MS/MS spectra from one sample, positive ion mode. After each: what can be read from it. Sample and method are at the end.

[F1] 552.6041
[282.3148, 100] C19H40N+
[550.6278, 74]
[492.5516, 59] C34H70N+ (C3H8O lost)
[254.2839, 56] C17H36N+
[268.2982, 50] C18H38N+
[270.2798, 44] C17H36NO+
[464.5228, 39]
[298.3080, 28] C19H40NO+
[270.3129, 24] C18H40N+
[552.6077, 24] precursor
[283.3180, 23]
[493.5559, 22]
[255.2880, 19]
[311.2921, 17]
[296.3327, 16]
[264.2680, 14]
[465.5204, 12]
[520.5943, 12]
[226.2505, 12] C15H32N+
[255.3136, 12]
[485.3692, 12]
[153.0883, 11]
[280.1287, 11]
[511.5771, 11]
[94.9928, 11]
[104.0958, 10]
[235.0911, 10]
[467.5487, 10]
-> Tentative composition C37H78NO+. Retention 11.6 min.

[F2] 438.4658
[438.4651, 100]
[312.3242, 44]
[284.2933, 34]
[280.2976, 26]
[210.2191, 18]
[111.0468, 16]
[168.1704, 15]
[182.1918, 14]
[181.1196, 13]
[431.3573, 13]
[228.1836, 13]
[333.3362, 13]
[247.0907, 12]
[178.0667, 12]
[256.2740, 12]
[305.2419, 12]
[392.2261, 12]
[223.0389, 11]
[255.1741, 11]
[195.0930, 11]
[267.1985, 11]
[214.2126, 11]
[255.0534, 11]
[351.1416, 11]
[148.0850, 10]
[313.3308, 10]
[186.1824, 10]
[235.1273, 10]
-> Tentative composition C29H60NO+. Retention 11.7 min.

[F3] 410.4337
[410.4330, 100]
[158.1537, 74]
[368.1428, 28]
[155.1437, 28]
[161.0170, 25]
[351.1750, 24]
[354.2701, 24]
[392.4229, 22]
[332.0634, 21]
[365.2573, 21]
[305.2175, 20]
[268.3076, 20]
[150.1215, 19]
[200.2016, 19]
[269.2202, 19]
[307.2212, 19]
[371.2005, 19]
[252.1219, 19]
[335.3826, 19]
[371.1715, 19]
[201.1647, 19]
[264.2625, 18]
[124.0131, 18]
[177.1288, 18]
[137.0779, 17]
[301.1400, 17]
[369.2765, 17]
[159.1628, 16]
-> Tentative composition C27H56NO+. Some main peaks are unassigned, so the spectrum may be mixed. Retention 11.9 min.

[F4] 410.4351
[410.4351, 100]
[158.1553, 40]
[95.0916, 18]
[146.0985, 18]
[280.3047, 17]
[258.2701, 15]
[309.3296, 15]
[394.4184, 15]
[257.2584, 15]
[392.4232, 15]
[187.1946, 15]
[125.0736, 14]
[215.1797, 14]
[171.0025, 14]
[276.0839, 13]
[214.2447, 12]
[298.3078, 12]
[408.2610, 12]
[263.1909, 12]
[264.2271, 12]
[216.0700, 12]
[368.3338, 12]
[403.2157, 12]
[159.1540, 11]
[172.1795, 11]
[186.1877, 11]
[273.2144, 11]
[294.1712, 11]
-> Tentative composition C27H56NO+. A better scan would help confirm this. Some main peaks are unassigned, so the spectrum may be mixed. Retention 11.9 min.

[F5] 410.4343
[410.4337, 100] precursor
[158.1531, 80] C9H20NO+
[159.1539, 19]
[186.1848, 18] C11H24NO+
[256.2607, 10] C16H34NO+ (C11H22 lost)
[123.1138, 8]
[132.0991, 8]
[299.1631, 7]
[165.0145, 7]
[237.0729, 7]
[329.2294, 7]
[133.1040, 7]
[247.1687, 7]
[172.1611, 6]
[294.1198, 6]
[155.0398, 6]
[158.0068, 6]
[215.2204, 6]
[97.0966, 6]
[140.0779, 6]
[229.2267, 6]
[255.9494, 5]
[160.1656, 5]
[301.1400, 5]
[157.1085, 5]
[214.2125, 5]
[283.0972, 5]
[149.0299, 5]
-> Tentative composition C27H56NO+. Class: Fatty Acyls. Retention 12.0 min.
Possible structures for C27H55NO [M+H]+ (probability): 2-heptyl-3-methylnonadecanamide, CCCCCCCCCCCCCCCCC(C)C(CCCCCCC)C(N)=O 0.04; N-octadecylnonanamide, CCCCCCCCCCCCCCCCCCNC(=O)CCCCCCCC 0.04; heptacosanamide, CCCCCCCCCCCCCCCCCCCCCCCCCCC(N)=O 0.03; none of these 0.89

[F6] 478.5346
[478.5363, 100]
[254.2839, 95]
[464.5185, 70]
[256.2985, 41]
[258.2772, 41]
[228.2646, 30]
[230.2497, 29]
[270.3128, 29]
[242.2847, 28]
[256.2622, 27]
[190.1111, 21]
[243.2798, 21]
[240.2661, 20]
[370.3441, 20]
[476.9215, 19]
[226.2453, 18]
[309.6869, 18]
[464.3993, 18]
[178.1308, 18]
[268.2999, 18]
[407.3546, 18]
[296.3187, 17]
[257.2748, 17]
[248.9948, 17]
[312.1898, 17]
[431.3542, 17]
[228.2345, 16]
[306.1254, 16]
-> Formula candidates: C33H68N+, score 0.31. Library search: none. Retention 12.0 min.

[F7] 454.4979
[454.4965, 100] precursor
[226.2517, 26] C15H32N+
[254.2827, 12] C17H36N+
[436.4886, 11] C30H62N+ (H2O lost)
[258.2790, 7] C16H36NO+ (C14H28 lost)
[231.2517, 6]
[230.2453, 6]
[227.2576, 4]
[282.3159, 3] C19H40N+ (C11H24O lost)
[255.2860, 3]
[198.2219, 3] C13H28N+
[202.2108, 3]
[298.3113, 3] C19H40NO+ (C11H24 lost)
[437.4870, 3]
[296.3242, 2]
[156.1781, 2]
[126.1275, 2] C8H16N+
[243.1228, 2]
[234.9995, 2]
[452.5230, 2]
[123.0919, 2]
[436.9121, 2]
[155.1192, 2]
[135.0030, 2]
[97.1061, 2]
[228.2589, 2]
[174.0812, 2]
[382.1852, 2]
-> Likely formula C30H63NO ([M+H]+, ion C30H64NO+). Class: Organonitrogen compounds. Retention 12.1 min.
Possible structures for C30H63NO [M+H]+ (probability): N-tetradecylhexadecan-1-amine oxide, CCCCCCCCCCCCCCCC[NH+]([O-])CCCCCCCCCCCCCC 0.27; CCCCCCCCCCCCCCCCCC[NH+]([O-])CCCCCCCCCCCC (in silico) 0.03; none of these 0.70

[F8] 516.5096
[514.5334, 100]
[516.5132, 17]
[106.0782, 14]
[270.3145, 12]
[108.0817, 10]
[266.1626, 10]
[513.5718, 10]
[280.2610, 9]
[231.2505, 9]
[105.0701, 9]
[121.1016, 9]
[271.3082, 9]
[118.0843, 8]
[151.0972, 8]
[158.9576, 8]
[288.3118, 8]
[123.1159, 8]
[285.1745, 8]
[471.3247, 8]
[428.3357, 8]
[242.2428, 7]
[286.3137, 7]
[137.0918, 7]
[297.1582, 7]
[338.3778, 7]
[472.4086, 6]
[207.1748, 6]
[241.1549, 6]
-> By mass alone: 123.1159 C9H15+, 121.1016 C9H13+, 105.0701 C8H9+. No confident formula. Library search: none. Retention 12.1 min.

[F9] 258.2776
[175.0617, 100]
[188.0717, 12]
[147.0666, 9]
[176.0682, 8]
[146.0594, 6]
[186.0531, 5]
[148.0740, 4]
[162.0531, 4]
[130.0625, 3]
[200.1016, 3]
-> Tentative composition C16H36NO+. Some main peaks are unassigned, so the spectrum may be mixed. Retention 12.2 min.

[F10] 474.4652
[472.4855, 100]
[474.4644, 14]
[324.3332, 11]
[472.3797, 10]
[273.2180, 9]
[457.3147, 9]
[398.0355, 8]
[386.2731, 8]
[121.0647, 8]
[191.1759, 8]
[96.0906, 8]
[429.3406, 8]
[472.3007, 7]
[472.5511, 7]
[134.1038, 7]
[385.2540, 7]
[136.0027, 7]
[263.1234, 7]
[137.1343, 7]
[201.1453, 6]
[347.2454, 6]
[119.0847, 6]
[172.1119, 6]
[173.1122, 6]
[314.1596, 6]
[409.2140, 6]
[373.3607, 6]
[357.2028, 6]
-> By mass alone: 172.1119 C12H14N+, 119.0847 C9H11+. No confident formula. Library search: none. Retention 12.3 min.

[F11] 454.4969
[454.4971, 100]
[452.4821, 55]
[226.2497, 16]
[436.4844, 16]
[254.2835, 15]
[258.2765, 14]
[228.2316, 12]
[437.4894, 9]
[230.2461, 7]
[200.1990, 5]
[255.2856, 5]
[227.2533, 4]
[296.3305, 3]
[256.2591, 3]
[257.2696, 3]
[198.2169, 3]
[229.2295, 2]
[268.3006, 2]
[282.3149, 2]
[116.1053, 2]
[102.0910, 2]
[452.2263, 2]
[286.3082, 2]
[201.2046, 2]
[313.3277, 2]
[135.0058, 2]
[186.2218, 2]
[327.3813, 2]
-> Likely formula C30H63NO ([M+H]+, ion C30H64NO+). Retention 12.6 min.

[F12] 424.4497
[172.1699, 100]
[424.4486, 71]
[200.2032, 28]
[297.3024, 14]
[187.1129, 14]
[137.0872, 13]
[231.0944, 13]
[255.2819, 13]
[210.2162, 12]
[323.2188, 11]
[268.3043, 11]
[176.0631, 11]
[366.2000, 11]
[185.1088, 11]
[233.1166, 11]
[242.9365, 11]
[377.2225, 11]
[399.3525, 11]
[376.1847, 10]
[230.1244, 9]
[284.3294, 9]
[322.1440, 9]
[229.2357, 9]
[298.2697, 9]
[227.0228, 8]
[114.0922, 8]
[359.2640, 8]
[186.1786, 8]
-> Tentative composition C28H58NO+. A better scan would help confirm this. Retention 12.8 min.

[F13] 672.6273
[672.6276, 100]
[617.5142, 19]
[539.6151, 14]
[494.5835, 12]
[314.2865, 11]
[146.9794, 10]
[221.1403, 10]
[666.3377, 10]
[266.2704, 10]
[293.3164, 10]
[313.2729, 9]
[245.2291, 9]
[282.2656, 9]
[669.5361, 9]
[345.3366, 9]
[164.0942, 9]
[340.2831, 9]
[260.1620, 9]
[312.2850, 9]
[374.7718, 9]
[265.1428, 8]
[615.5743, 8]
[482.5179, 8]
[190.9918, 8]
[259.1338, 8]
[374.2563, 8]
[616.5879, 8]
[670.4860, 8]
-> Tentative composition C42H83NNaO3+. This ion alone may not settle the call. Retention 13.0 min.

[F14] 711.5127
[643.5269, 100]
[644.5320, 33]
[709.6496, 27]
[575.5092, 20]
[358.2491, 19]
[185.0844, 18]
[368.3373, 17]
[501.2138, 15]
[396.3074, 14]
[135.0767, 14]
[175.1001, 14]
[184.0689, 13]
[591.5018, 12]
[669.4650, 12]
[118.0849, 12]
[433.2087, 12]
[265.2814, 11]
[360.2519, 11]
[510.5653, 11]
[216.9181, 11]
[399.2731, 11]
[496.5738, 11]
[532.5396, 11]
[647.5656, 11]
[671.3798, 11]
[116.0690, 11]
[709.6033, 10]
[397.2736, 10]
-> Mass differences fit C3H6 to 669.4650. By mass alone: 118.0849 C5H12NO2+, 116.0690 C5H10NO2+. No confident formula. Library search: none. Retention 13.1 min.

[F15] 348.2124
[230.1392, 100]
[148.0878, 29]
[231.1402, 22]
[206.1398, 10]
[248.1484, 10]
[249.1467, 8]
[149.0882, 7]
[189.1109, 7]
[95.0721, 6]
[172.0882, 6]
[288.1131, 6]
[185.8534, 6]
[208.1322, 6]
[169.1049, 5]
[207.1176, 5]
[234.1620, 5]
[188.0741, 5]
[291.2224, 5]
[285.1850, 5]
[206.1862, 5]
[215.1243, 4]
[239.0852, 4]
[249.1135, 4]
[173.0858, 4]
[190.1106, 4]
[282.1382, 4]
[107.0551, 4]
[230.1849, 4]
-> Formula candidates: C20H30NO4+, score 0.13. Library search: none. Retention 13.2 min.

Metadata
Species: Homo sapiens
Acquired on: maXis
Run details: material: cystic fibrosis sputum; clinical group: cystic fibrosis; treatment: culture in medium at set pH; dose: pH 6.5
Dataset: WinCF pH Experiment Dec 2015
MassIVE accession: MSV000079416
